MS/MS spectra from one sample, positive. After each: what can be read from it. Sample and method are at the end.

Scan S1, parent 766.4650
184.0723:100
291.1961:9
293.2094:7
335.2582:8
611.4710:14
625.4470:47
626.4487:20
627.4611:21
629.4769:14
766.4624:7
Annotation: Best ion formula, uncertain: C41H69NO10P+. Confidence 0.81. Eluted at 508 s.
Peaks: 291.1961: C18H27O3+; 293.2094: C18H29O3+; 335.2582: C21H35O3+; 625.4470: C39H61O6+ (C2H8NO4P lost); 627.4611: C39H63O6+ (C2H6NO4P lost); 629.4769: C39H65O6+ (C2H4NO4P lost); 766.4624: C41H69NO10P+ (precursor)

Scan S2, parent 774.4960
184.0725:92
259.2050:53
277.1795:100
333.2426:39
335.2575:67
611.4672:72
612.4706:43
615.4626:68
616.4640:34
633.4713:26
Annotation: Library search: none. Formula: undetermined. Eluted at 510 s.

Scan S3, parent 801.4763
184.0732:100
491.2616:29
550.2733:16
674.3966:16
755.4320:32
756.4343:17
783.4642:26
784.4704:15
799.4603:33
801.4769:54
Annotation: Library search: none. Formula: undetermined. Mass differences fit H2O to 783.4642, C2H6O to 755.4320. Eluted at 523 s.

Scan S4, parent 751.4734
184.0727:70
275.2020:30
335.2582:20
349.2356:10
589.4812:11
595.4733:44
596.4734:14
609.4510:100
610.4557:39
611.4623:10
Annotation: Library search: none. Formula: undetermined. Eluted at 527 s.

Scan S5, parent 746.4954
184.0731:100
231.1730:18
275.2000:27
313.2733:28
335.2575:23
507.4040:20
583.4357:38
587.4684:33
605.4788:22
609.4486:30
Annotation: Best ion formula, uncertain: C39H73NO10P+. Confidence 0.51. Eluted at 529 s.
Peaks: 231.1730: C16H23O+; 275.2000: C18H27O2+; 313.2733: C19H37O3+; 335.2575: C21H35O3+; 507.4040: C31H55O5+; 583.4357: C37H59O5+ (C2H14NO5P lost); 605.4788: C37H65O6+ (C2H8NO4P lost); 609.4486: C32H66O8P+ (C7H7NO2 lost)

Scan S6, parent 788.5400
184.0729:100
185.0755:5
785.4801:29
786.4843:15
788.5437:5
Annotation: Likely the lipid PS 36:2 (C42H78NO10P, [M+H]+). Confidence 0.81. Eluted at 531 s.

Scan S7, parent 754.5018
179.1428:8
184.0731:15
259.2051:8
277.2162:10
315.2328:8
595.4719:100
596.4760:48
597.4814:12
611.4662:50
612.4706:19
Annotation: Best ion formula, uncertain: C41H73NO9P+. Likely class: Glycerophospholipids. A better scan would help confirm this. Confidence 0.88. Eluted at 537 s.
Peaks: 179.1428: C12H19O+; 259.2051: C18H27O+; 277.2162: C18H29O2+; 595.4719: C39H63O4+ (C2H10NO5P lost); 611.4662: C39H63O5+ (C2H10NO4P lost)

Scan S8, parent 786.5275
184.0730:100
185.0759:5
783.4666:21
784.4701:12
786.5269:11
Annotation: Best ion formula, uncertain: C42H77NO10P+. Confidence 0.79. Eluted at 542 s.

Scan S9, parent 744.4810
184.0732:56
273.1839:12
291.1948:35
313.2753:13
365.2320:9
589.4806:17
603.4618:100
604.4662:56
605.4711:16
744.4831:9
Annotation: Best ion formula, uncertain: C39H71NO10P+. Confidence 0.85. Eluted at 543 s.
Peaks: 273.1839: C18H25O2+; 291.1948: C18H27O3+; 313.2753: C22H35N+•; 365.2320: C21H33O5+; 589.4806: C37H65O5+ (C2H6NO5P lost); 603.4618: C37H63O6+ (C2H8NO4P lost); 604.4662: C33H67NO6P+ (C6H4O4 lost); 744.4831: C39H71NO10P+ (precursor)

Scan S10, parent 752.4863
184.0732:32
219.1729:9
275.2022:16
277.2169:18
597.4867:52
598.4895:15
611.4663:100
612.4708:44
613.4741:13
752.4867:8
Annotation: Best ion formula, uncertain: C41H71NO9P+. Likely class: Glycerophospholipids. Confidence 0.89. Eluted at 544 s.
Peaks: 219.1729: C15H23O+; 597.4867: C39H65O4+ (C2H6NO5P lost); 611.4663: C39H63O5+ (C2H8NO4P lost); 752.4867: C41H71NO9P+ (precursor)

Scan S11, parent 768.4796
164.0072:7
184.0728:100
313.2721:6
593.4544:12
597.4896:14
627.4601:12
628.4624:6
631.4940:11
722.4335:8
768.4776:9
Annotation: Best ion formula, uncertain: C41H71NO10P+. Confidence 0.80. Eluted at 556 s.
Peaks: 313.2721: C19H37O3+; 627.4601: C39H63O6+ (C2H8NO4P lost); 631.4940: C39H67O6+ (C2H4NO4P lost); 768.4776: C41H71NO10P+ (precursor)

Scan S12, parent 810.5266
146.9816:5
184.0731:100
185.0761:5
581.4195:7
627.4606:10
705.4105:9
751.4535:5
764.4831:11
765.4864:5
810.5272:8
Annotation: Best ion formula, uncertain: C42H78NNaO10P+. This ion alone may not settle the call. Confidence 0.50. Eluted at 562 s.
Peaks: 146.9816: C2H5NaO4P+; 751.4535: C39H69NaO10P+ (C3H9N lost); 764.4831: C40H72NNaO9P+ (C2H6O lost); 810.5272: C42H78NNaO10P+ (precursor)

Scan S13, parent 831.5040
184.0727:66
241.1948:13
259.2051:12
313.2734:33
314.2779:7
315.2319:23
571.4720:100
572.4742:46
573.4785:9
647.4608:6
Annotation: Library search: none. Formula: undetermined. Eluted at 571 s.

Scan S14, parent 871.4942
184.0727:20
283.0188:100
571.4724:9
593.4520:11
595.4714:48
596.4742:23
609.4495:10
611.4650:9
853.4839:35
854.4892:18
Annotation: Likely the lipid PI 34:3;O (C43H77O14P, [M+Na]+). Confidence 0.72. Eluted at 575 s.
Peaks: 283.0188: C6H13NaO9P+; 571.4724: C37H63O4+; 595.4714: C39H63O4+; 853.4839: C43H75NaO13P+ (H2O lost); 854.4892: C43H76NaO13P+•

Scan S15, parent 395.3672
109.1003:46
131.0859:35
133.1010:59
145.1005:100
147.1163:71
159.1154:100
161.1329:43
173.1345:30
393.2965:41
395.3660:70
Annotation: Best ion formula, uncertain: C29H47+. Likely class: Steroids and steroid derivatives. Confidence 0.88. Eluted at 592 s.
Chance of each structure: Ikshusterol, CCC(CCC(C)C1CCC2C3C(O)C=C4CC(O)CCC4(C)C3CCC12C)C(C)C as [M+H-2H2O]+ 0.19; Stigmast-4-ene-3,6-diol, CCC(CCC(C)C1CCC2C3CC(O)C4=CC(O)CCC4(C)C3CCC12C)C(C)C as [M+H-2H2O]+ 0.04; CCC(CCC(C)C1CCC2C3C=CC4=CC=CCC4(C)C3CCC12C)C(C)C as [M+H]+ 0.04; none of these 0.73
Peaks: 109.1003: C8H13+; 131.0859: C10H11+; 133.1010: C10H13+; 145.1005: C11H13+; 147.1163: C11H15+; 161.1329: C12H17+; 395.3660: C29H47+ (precursor)

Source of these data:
Source given for the study: food metagenome
Acquired on: maXis
Preparation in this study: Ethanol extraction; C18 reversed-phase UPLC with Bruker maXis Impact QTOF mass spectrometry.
Sample metadata: extract: ethanol; method: C18 RP-UPLC, Bruker maXis Impact QTOF; material: food
Study: ONR - Human Diet - QTOF
